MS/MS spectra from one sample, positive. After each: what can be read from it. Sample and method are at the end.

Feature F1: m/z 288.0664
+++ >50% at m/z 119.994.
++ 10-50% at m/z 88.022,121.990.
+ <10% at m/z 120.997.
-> The ion is C13H15NNaO3S+. This ion alone may not settle the call. Some main peaks are unassigned, so the spectrum may be mixed. Observed at 23.6 min.

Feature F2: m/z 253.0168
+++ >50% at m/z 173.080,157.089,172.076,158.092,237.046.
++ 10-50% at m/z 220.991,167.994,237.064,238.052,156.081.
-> Losses from the precursor: CH4O to 220.991. Formula: undetermined. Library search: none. Observed at 23.6 min.

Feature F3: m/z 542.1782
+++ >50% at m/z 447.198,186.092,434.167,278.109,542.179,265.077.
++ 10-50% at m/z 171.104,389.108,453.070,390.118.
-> Formula: undetermined. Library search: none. Observed at 23.6 min.

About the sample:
Source given for the study: environmental samples
Study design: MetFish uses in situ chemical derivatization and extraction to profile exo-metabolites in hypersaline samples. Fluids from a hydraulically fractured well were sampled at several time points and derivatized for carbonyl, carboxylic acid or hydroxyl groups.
Material: fracking fluid
Method: amino acid targeted analysis
Project: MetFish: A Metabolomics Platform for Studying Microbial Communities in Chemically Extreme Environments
